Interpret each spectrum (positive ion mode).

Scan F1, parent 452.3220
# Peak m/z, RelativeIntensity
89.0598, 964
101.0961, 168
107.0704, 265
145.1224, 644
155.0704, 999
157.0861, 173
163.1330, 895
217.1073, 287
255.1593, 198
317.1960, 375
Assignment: Likely Bis[2-(2-butoxyethoxy)ethyl] hexandioate, CCCCOCCOCCOC(=O)CCCCC(=O)OCCOCCOCCCC (C22H42O8, [M+NH4]+). Confidence 0.71. tR 6.4 min.
Fragment ions: m/z 217.1073 C10H17O5+ | m/z 163.1330 C8H19O3+ | m/z 157.0861 C8H13O3+ | m/z 155.0704 C8H11O3+ | m/z 145.1224 C8H17O2+ | m/z 107.0704 C4H11O3+ | m/z 101.0961 C6H13O+ | m/z 89.0598 C4H9O2+
Ranked candidates for C22H42O8 [M+NH4]+: Bis[2-(2-butoxyethoxy)ethyl] hexandioate, CCCCOCCOCCOC(=O)CCCCC(=O)OCCOCCOCCCC 0.71 | bis[2-(2-butoxyethoxy)ethyl] 2-propylpropanedioate, CCCCOCCOCCOC(=O)C(CCC)C(=O)OCCOCCOCCCC 0.03 | other 0.26

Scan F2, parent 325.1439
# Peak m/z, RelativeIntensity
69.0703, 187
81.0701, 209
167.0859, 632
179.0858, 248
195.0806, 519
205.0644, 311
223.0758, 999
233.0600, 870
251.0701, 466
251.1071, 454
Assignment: C20H21O4+; most likely C20H20O4 as [M+H]+. No structure assigned. Confidence 0.87. tR 6.4 min.
Fragment ions: m/z 251.1071 C17H15O2+ (loss of C3H6O2) | m/z 251.0701 C16H11O3+ (loss of C4H10O) | m/z 223.0758 C15H11O2+ | m/z 205.0644 C15H9O+ | m/z 195.0806 C14H11O+ | m/z 179.0858 C14H11+ | m/z 167.0859 C13H11+ | m/z 81.0701 C6H9+ | m/z 69.0703 C5H9+

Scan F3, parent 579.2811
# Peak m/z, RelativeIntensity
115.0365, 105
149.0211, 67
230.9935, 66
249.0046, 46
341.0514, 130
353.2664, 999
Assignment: Likely the lipid SQMG 16:0 (C25H48O11S, [M+Na]+). Confidence 0.73. tR 6.1 min.
Fragment ions: m/z 353.2664 C19H38NaO4+ | m/z 341.0514 C9H18NaO10S+ | m/z 249.0046 C6H10NaO7S+ | m/z 115.0365 C3H8NaO3+

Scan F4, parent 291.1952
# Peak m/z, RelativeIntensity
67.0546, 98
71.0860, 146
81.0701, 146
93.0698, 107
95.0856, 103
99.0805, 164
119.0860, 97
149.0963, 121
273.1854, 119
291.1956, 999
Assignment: Tentatively the lipid FA 18:4;O2 (C18H28O4, [M+H-H2O]+). Confidence 0.52. tR 5.7 min.
Fragment ions: m/z 291.1956 precursor | m/z 273.1854 C18H25O2+ (loss of H2O) | m/z 149.0963 C10H13O+ | m/z 119.0860 C9H11+ | m/z 99.0805 C6H11O+ | m/z 95.0856 C7H11+ | m/z 93.0698 C7H9+ | m/z 81.0701 C6H9+ | m/z 71.0860 C5H11+ | m/z 67.0546 C5H7+

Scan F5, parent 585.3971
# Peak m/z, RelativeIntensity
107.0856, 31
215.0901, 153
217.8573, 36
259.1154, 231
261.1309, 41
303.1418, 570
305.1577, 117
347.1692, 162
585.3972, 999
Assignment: Best ion formula, uncertain: C30H58NaO9+. Confidence 0.70. tR 6.2 min.
Fragment ions: m/z 585.3972 precursor | m/z 347.1692 C16H27O8+ | m/z 305.1577 C12H26NaO7+ | m/z 303.1418 C12H24NaO7+ | m/z 261.1309 C10H22NaO6+ | m/z 259.1154 C10H20NaO6+ | m/z 215.0901 C8H16NaO5+ | m/z 107.0856 C8H11+

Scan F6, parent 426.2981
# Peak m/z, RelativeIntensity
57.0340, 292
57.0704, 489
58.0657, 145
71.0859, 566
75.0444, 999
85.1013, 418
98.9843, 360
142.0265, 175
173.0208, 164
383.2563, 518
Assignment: Tentatively the lipid LPE O-15:0 (C20H44NO6P, [M+H]+). Confidence 0.61. tR 5.8 min.
Fragment ions: m/z 383.2563 C18H40O6P+ (loss of C2H5N) | m/z 173.0208 C3H10O6P+ | m/z 142.0265 C2H9NO4P+ | m/z 98.9843 H4O4P+ | m/z 85.1013 C6H13+ | m/z 75.0444 C3H7O2+ | m/z 71.0859 C5H11+ | m/z 58.0657 C3H8N+ | m/z 57.0704 C4H9+ | m/z 57.0340 C3H5O+

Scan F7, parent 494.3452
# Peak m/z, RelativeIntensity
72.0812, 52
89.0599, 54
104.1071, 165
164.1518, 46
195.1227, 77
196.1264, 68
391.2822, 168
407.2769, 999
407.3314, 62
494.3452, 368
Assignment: Best ion formula, uncertain: C26H49NNaO6+. A better scan would help confirm this. Confidence 0.71. tR 6.3 min.
Fragment ions: m/z 494.3452 precursor | m/z 407.2769 C22H40NaO5+ (loss of C4H9NO) | m/z 391.2822 C22H40NaO4+ | m/z 195.1227 C8H19O5+ | m/z 104.1071 C5H14NO+ | m/z 72.0812 C4H10N+

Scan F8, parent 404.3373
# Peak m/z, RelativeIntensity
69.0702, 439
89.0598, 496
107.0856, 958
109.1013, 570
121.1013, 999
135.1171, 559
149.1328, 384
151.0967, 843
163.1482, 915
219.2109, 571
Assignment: C22H46NO5+; most likely C22H42O5 as [M+NH4]+. No structure assigned. Confidence 0.84. tR 6.2 min.
Fragment ions: m/z 219.2109 C16H27+ | m/z 163.1482 C12H19+ | m/z 151.0967 C6H15O4+ | m/z 149.1328 C11H17+ | m/z 135.1171 C10H15+ | m/z 121.1013 C9H13+ | m/z 109.1013 C8H13+ | m/z 107.0856 C8H11+ | m/z 69.0702 C5H9+

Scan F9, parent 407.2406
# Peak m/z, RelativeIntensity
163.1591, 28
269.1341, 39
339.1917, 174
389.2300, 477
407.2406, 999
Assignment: Best ion formula, uncertain: C21H36NaO6+. Confidence 0.90. tR 6.0 min.
Fragment ions: m/z 407.2406 precursor | m/z 389.2300 C21H34NaO5+ (loss of H2O)
Ranked candidates for C21H36O6 [M+Na]+: dihydrostemphyloxin I, CCC(CO)C1C(C)(O)C(=O)C2CC(C)(O)CC(C)C2C1(C)C(=O)CCO 0.09 | CCC(C)C1C(C)(O)C(=O)C2CC(O)(CO)CC(C)C2C1(C)C(=O)CCO 0.03 | other 0.88

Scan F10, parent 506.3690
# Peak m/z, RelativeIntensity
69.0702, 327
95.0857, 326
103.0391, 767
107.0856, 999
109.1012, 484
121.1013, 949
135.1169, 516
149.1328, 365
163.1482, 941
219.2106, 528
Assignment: Best ion formula, uncertain: C26H52NO8+. Confidence 0.88. tR 6.3 min.
Fragment ions: m/z 219.2106 C16H27+ | m/z 163.1482 C12H19+ | m/z 149.1328 C11H17+ | m/z 135.1169 C10H15+ | m/z 121.1013 C9H13+ | m/z 109.1012 C8H13+ | m/z 107.0856 C8H11+ | m/z 103.0391 C4H7O3+ | m/z 95.0857 C7H11+ | m/z 69.0702 C5H9+

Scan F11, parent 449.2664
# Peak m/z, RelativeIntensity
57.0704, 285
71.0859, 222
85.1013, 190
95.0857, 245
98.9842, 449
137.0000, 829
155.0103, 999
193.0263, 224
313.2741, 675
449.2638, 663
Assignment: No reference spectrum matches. Tentative formulas, best first: C22H42O7P+ (score 0.37, explains 90%). Fragments with one fitting formula: 95.0857 C7H11+, 85.1013 C6H13+, 71.0859 C5H11+. tR 6.4 min.

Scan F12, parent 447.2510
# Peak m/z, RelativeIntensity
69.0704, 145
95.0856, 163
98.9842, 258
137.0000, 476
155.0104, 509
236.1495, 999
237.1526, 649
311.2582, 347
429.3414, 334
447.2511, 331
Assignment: Best ion formula, uncertain: C22H40O7P+. This ion alone may not settle the call. Confidence 0.61. tR 5.9 min.
Fragment ions: m/z 447.2511 precursor | m/z 311.2582 C19H35O3+ | m/z 155.0104 C3H8O5P+ | m/z 137.0000 C3H6O4P+ | m/z 98.9842 H4O4P+ | m/z 95.0856 C7H11+ | m/z 69.0704 C5H9+

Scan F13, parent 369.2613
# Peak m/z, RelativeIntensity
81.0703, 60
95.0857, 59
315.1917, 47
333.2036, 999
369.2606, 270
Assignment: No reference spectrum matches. No formula scored well. Fragments with one fitting formula: 95.0857 C7H11+, 81.0703 C6H9+. tR 5.8 min.

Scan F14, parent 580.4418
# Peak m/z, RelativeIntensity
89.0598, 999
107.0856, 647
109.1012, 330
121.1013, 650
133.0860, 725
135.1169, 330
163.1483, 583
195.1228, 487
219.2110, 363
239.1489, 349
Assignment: C30H62NO9+; most likely C30H58O9 as [M+NH4]+. No structure assigned. Confidence 0.72. tR 6.2 min.
Fragment ions: m/z 239.1489 C10H23O6+ | m/z 219.2110 C16H27+ | m/z 195.1228 C8H19O5+ | m/z 163.1483 C12H19+ | m/z 135.1169 C10H15+ | m/z 133.0860 C6H13O3+ | m/z 121.1013 C9H13+ | m/z 109.1012 C8H13+ | m/z 107.0856 C8H11+ | m/z 89.0598 C4H9O2+

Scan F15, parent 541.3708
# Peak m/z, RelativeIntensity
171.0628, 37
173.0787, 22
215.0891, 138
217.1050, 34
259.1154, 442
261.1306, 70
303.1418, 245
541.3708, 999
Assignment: C28H54NaO8+; most likely C28H54O8 as [M+Na]+. No structure assigned. This ion alone may not settle the call. Confidence 0.71. tR 6.2 min.
Fragment ions: m/z 541.3708 precursor | m/z 303.1418 C12H24NaO7+ | m/z 261.1306 C10H22NaO6+ | m/z 259.1154 C10H20NaO6+ | m/z 217.1050 C8H18NaO5+ | m/z 215.0891 C8H16NaO5+ | m/z 173.0787 C6H14NaO4+ | m/z 171.0628 C6H12NaO4+

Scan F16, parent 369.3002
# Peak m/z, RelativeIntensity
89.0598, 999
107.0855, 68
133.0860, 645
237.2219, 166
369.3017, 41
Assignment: Best ion formula, uncertain: C22H41O4+. Confidence 0.51. tR 6.2 min.
Fragment ions: m/z 369.3017 precursor | m/z 237.2219 C16H29O+ | m/z 107.0855 C8H11+

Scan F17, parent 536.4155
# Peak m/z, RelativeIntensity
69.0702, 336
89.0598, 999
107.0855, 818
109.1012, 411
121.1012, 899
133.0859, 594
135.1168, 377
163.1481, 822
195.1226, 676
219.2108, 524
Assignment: C28H58NO8+; most likely C28H54O8 as [M+NH4]+. No structure assigned. Confidence 0.76. tR 6.2 min.
Fragment ions: m/z 219.2108 C16H27+ | m/z 195.1226 C8H19O5+ | m/z 163.1481 C12H19+ | m/z 135.1168 C10H15+ | m/z 121.1012 C9H13+ | m/z 109.1012 C8H13+ | m/z 107.0855 C8H11+ | m/z 69.0702 C5H9+

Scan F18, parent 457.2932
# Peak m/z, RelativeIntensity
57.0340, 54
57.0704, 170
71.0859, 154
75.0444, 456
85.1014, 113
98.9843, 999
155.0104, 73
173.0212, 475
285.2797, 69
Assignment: Likely the lipid LPG O-15:0 (C21H45O8P, [M+H]+). Confidence 0.76. tR 6.1 min.
Fragment ions: m/z 285.2797 C18H37O2+ | m/z 173.0212 C3H10O6P+ | m/z 155.0104 C3H8O5P+ | m/z 98.9843 H4O4P+ | m/z 85.1014 C6H13+ | m/z 75.0444 C3H7O2+ | m/z 71.0859 C5H11+ | m/z 57.0704 C4H9+ | m/z 57.0340 C3H5O+

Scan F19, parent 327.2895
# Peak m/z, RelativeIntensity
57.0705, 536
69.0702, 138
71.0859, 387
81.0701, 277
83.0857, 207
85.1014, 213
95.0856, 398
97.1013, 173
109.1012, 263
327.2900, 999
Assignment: Tentatively the lipid MG 17:0 (C20H40O4, [M+H-H2O]+). Confidence 0.51. tR 6.3 min.
Fragment ions: m/z 327.2900 precursor | m/z 109.1012 C8H13+ | m/z 97.1013 C7H13+ | m/z 95.0856 C7H11+ | m/z 85.1014 C6H13+ | m/z 83.0857 C6H11+ | m/z 81.0701 C6H9+ | m/z 71.0859 C5H11+ | m/z 69.0702 C5H9+ | m/z 57.0705 C4H9+

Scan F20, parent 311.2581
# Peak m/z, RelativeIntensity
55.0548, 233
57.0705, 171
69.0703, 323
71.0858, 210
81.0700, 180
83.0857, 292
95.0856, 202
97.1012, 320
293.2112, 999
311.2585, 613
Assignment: The ion is C19H35O3+. Class: Glycerolipids. Confidence 0.99. tR 6.1 min.
Fragment ions: m/z 311.2585 precursor | m/z 97.1012 C7H13+ | m/z 95.0856 C7H11+ | m/z 83.0857 C6H11+ | m/z 81.0700 C6H9+ | m/z 71.0858 C5H11+ | m/z 69.0703 C5H9+ | m/z 57.0705 C4H9+ | m/z 55.0548 C4H7+

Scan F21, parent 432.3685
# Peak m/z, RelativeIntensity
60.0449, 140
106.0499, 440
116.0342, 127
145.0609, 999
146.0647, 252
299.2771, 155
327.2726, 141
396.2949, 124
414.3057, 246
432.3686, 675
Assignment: Best ion formula, uncertain: C24H50NO5+. This ion alone may not settle the call. Much of the strong signal is not assigned to this ion. tR 6.3 min.

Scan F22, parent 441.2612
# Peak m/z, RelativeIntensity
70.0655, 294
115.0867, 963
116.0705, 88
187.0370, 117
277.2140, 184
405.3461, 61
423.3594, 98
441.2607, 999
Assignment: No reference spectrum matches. Tentative formulas, best first: C23H33N6O3+ (score 0.37, explains 72%). Fragments with one fitting formula: 116.0705 C5H10NO2+, 115.0867 C5H11N2O+, 70.0655 C4H8N+. tR 6.3 min.

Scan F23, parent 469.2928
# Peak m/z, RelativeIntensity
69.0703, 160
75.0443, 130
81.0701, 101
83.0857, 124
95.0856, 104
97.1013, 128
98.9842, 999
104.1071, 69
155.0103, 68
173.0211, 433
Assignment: Tentatively the lipid LPG O-16:1 (C22H45O8P, [M+H]+). Confidence 0.58. tR 6.0 min.
Fragment ions: m/z 173.0211 C3H10O6P+ | m/z 155.0103 C3H8O5P+ | m/z 98.9842 H4O4P+ | m/z 97.1013 C7H13+ | m/z 95.0856 C7H11+ | m/z 83.0857 C6H11+ | m/z 81.0701 C6H9+ | m/z 75.0443 C3H7O2+ | m/z 69.0703 C5H9+

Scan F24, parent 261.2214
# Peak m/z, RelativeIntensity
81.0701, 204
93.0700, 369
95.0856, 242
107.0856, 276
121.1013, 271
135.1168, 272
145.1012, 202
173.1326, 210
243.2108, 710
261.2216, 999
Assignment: Tentatively the lipid FA 18:3 (C18H30O2, [M+H-H2O]+). Confidence 0.54. tR 6.4 min.
Fragment ions: m/z 261.2216 precursor | m/z 243.2108 C18H27+ (loss of H2O) | m/z 173.1326 C13H17+ (loss of C5H12O) | m/z 145.1012 C11H13+ | m/z 135.1168 C10H15+ | m/z 121.1013 C9H13+ | m/z 107.0856 C8H11+ | m/z 95.0856 C7H11+ | m/z 93.0700 C7H9+ | m/z 81.0701 C6H9+

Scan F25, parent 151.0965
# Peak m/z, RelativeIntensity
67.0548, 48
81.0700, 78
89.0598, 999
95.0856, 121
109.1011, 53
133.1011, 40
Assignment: [M+H]+ of C6H14O4; a weak lead is Triethylene glycol, OCCOCCOCCO or something close to it. Class: Organooxygen compounds. Confidence 0.52. tR 6.3 min.
Fragment ions: m/z 89.0598 C4H9O2+ (loss of C2H6O2) | m/z 67.0548 C5H7+ (loss of CH8O4)
Ranked candidates for C6H14O4 [M+H]+: Triethylene glycol, OCCOCCOCCO 0.46 | other 0.54

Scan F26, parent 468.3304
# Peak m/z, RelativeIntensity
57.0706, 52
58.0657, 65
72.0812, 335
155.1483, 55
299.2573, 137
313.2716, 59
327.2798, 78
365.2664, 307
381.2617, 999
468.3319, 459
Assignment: Best ion formula, uncertain: C26H46NO6+. A better scan would help confirm this. tR 6.0 min.

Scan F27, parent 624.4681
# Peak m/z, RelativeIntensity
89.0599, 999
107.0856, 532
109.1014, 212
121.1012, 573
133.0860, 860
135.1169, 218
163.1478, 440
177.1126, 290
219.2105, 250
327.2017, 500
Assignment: C32H66NO10+; most likely C32H62O10 as [M+NH4]+. No structure assigned. Confidence 0.71. tR 6.2 min.
Fragment ions: m/z 327.2017 C14H31O8+ | m/z 219.2105 C16H27+ | m/z 177.1126 C8H17O4+ | m/z 163.1478 C12H19+ | m/z 135.1169 C10H15+ | m/z 133.0860 C6H13O3+ | m/z 121.1012 C9H13+ | m/z 109.1014 C8H13+ | m/z 107.0856 C8H11+ | m/z 89.0599 C4H9O2+

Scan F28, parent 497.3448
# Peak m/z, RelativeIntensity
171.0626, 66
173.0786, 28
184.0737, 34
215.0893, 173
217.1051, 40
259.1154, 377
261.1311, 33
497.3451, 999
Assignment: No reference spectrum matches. Tentative formulas, best first: C26H50NaO7+ (score 0.47, explains 94%). tR 6.2 min.

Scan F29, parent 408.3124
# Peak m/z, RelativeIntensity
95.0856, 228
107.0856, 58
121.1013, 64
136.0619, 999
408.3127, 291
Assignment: C25H38N5+; most likely C25H37N5 as [M+H]+. No structure assigned. Confidence 0.84. tR 6.3 min.
Fragment ions: m/z 408.3127 precursor | m/z 136.0619 C5H6N5+ | m/z 121.1013 C9H13+ | m/z 107.0856 C8H11+ | m/z 95.0856 C7H11+
Ranked candidates for C25H37N5 [M+H]+: C=C1CCC2C(C)(C)CCCC2(C)C1CCC(C)=CCn1cnc2ncnc(N)c21 (in silico) 0.07 | CC(C)=CCCC(C)=CCCC(C)=CCCC(C)=CCn1cnc2ncnc(N)c21 0.05 | CC(=CCn1cnc2ncnc(N)c21)CCC1(C)C(C)CCC2(C)C(C)=CCCC21 (in silico) 0.04 | CC(=CCn1cnc2ncnc(N)c21)CCC1(C)C2=CCCC(C)(C)C2CCC1C (in silico) 0.03 | other 0.81

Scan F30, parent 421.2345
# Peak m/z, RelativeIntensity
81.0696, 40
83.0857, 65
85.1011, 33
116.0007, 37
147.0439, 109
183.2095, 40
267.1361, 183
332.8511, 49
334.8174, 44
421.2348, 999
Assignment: C25H34NaO4+; most likely C25H34O4 as [M+Na]+. No structure assigned. Class: Prenol lipids. This ion alone may not settle the call. Confidence 0.76. tR 5.9 min.
Fragment ions: m/z 421.2348 precursor | m/z 267.1361 C16H20NaO2+ | m/z 147.0439 C9H7O2+ | m/z 85.1011 C6H13+ | m/z 83.0857 C6H11+ | m/z 81.0696 C6H9+

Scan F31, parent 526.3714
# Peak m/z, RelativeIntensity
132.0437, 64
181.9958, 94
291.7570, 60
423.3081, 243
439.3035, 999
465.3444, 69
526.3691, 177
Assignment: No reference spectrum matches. Tentative formulas, best first: C27H53NNaO7+ (score 0.19, explains 69%). tR 6.4 min.

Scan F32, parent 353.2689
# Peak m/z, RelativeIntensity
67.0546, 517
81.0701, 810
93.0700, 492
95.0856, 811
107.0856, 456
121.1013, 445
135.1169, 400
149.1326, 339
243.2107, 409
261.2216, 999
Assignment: Tentatively the lipid MG 18:3 (C21H36O4, [M+H]+). Confidence 0.57. tR 5.9 min.
Fragment ions: m/z 261.2216 C18H29O+ (loss of C3H8O3) | m/z 243.2107 C18H27+ | m/z 149.1326 C11H17+ | m/z 135.1169 C10H15+ | m/z 121.1013 C9H13+ | m/z 107.0856 C8H11+ | m/z 95.0856 C7H11+ | m/z 93.0700 C7H9+ | m/z 81.0701 C6H9+ | m/z 67.0546 C5H7+

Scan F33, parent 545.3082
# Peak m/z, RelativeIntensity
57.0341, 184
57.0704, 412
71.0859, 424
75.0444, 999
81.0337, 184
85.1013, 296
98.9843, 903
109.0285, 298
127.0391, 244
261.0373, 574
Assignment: Tentatively the lipid LPI O-15:0 (C24H49O11P, [M+H]+). Confidence 0.80. tR 5.7 min.
Fragment ions: m/z 261.0373 C6H14O9P+ | m/z 127.0391 C6H7O3+ | m/z 109.0285 C6H5O2+ | m/z 98.9843 H4O4P+ | m/z 85.1013 C6H13+ | m/z 81.0337 C5H5O+ | m/z 75.0444 C3H7O2+ | m/z 71.0859 C5H11+ | m/z 57.0704 C4H9+ | m/z 57.0341 C3H5O+

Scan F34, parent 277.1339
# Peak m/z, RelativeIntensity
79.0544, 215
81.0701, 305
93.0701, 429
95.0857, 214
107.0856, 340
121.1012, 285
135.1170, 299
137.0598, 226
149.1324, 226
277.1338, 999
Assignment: The ion is C18H17N2O+. A better scan would help confirm this. Confidence 0.94. tR 5.9 min.
Fragment ions: m/z 277.1338 precursor | m/z 107.0856 C8H11+ | m/z 95.0857 C7H11+ | m/z 93.0701 C7H9+ | m/z 81.0701 C6H9+ | m/z 79.0544 C6H7+

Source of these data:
Source given for the study: environmental samples
MS platform: Q Exactive
Sample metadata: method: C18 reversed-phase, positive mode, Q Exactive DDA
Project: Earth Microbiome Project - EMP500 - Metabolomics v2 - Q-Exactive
